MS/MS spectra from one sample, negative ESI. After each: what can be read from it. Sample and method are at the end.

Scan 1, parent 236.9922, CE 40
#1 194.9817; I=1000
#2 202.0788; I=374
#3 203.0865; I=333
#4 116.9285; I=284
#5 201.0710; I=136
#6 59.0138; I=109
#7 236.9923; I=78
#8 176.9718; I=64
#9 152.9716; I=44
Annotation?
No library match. Formula: undetermined. Mass differences fit C2H2O to 194.9817. Fragments with one fitting formula: 59.0138 C2H3O2-. Observed at 8.7 min.

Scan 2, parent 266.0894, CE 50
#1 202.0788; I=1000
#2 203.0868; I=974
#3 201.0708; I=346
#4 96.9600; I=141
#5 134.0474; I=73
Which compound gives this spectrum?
Ion formula probably C10H12N5O4-. Much of the strong signal is not assigned to this ion. The spectrum may be mixed. Observed at 8.7 min.

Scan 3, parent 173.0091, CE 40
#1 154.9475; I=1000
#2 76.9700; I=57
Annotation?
Ion formula probably C6H5O6-. Another ion of the same compound would help confirm this. Much of the strong signal is not assigned to this ion. The spectrum may be mixed. Observed at 8.7 min.

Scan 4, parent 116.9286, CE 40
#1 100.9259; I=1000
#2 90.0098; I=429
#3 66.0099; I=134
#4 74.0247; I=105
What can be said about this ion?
Likely inorganic or metal-containing ion. A better scan would help confirm this. Observed at 8.7 min.

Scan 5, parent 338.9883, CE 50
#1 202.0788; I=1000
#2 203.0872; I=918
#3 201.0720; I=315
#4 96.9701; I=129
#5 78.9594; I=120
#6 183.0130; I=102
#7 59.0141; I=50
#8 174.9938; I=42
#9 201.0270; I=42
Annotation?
Ion formula probably C6H13O12P2-. Much of the strong signal is not assigned to this ion. The spectrum may be mixed. Observed at 8.7 min.

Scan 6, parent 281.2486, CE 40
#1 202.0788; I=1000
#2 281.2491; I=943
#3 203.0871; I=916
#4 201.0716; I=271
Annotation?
Composition C18H33O2-; not identified further. Much of the strong signal is not assigned to this ion. Observed at 8.7 min.

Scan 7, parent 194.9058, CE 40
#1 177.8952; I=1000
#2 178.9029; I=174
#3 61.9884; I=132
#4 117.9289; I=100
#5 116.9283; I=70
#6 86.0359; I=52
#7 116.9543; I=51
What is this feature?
Likely inorganic or metal-containing ion. Observed at 8.7 min.

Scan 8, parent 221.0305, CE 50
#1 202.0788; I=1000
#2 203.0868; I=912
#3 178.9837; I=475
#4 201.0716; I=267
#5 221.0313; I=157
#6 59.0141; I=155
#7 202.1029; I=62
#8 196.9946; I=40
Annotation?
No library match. Formula: undetermined. Mass differences fit C3H6 to 178.9837. Fragments with one fitting formula: 59.0141 C2H3O2-. Observed at 8.7 min.

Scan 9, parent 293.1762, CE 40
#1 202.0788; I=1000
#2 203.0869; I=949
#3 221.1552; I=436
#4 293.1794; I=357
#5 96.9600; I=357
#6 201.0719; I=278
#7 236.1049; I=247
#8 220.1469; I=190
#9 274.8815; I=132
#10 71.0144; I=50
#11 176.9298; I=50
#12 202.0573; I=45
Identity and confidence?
Ion formula probably C17H25O4-. Much of the strong signal is not assigned to this ion. Observed at 8.7 min.

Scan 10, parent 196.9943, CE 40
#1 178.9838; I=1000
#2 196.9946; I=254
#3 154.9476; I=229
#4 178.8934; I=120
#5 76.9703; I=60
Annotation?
Likely inorganic or metal-containing ion. Observed at 8.7 min.

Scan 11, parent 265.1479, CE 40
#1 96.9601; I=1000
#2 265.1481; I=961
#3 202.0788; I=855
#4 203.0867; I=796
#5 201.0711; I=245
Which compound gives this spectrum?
Likely Dodecyl sulfate, CCCCCCCCCCCCOS(=O)(=O)O or a close isomer (C12H26O4S, [M-H]-). Observed at 8.7 min.

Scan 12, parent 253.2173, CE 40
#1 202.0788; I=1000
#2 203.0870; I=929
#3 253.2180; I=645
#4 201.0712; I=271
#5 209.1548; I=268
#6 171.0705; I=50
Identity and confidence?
C16H29O2-; most likely C16H30O2 as [M-H]-. No structure assigned. Much of the strong signal is not assigned to this ion. Observed at 8.7 min.

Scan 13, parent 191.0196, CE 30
#1 111.0087; I=1000 "C5H3O3- (loss of CH4O4)"
#2 87.0092; I=910 "C3H3O3-"
#3 147.9821; I=648
#4 189.1289; I=614
#5 94.8589; I=578
What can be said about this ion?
[M-H]- of C6H8O7; best candidate, uncertain: Citric acid, O=C(O)CC(O)(CC(=O)O)C(=O)O. Observed at 8.8 min.
Structure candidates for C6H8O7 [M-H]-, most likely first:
- Citric acid, O=C(O)CC(O)(CC(=O)O)C(=O)O 0.62
- 2-(dioxiran-3-ylmethyl)-2-hydroxybutanedioic acid, O=C(O)CC(O)(CC1OO1)C(=O)O 0.05
- Glucaro-1,4-lactone, O=C1OC(C(O)C(=O)O)C(O)C1O 0.05
- not listed 0.28

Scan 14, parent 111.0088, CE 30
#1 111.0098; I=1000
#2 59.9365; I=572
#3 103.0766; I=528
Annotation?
Composition C5H3O3-; not identified further. Possibly formed in the source. The spectrum may be mixed. Observed at 8.8 min.

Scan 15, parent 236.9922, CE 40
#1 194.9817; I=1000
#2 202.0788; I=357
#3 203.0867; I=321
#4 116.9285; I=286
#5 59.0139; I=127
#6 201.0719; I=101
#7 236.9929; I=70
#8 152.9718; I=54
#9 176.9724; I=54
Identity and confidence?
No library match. Formula: undetermined. Mass differences fit C2H2O to 194.9817. Fragments with one fitting formula: 59.0139 C2H3O2-. Observed at 8.8 min.

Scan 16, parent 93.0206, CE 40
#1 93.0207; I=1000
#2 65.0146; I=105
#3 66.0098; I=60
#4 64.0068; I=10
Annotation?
C3HN4-; most likely C3H2N4 as [M-H]-. No structure assigned. Observed at 8.8 min.

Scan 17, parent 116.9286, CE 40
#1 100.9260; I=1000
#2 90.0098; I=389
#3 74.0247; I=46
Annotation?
Likely inorganic or metal-containing ion. A better scan would help confirm this. Observed at 8.8 min.

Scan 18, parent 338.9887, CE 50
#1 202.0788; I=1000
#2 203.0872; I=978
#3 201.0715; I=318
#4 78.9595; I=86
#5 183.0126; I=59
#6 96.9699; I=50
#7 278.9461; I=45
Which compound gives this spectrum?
Ion formula probably C6H13O12P2-. Much of the strong signal is not assigned to this ion. The spectrum may be mixed. Observed at 8.8 min.

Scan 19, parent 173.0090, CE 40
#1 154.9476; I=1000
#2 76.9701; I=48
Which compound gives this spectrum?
Composition C6H5O6-; not identified further. Another ion of the same compound would help confirm this. Much of the strong signal is not assigned to this ion. The spectrum may be mixed. Observed at 8.8 min.

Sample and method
Mass spectrometer: Thermo Orbitrap Exploris 120
Run type: pooled QC
Run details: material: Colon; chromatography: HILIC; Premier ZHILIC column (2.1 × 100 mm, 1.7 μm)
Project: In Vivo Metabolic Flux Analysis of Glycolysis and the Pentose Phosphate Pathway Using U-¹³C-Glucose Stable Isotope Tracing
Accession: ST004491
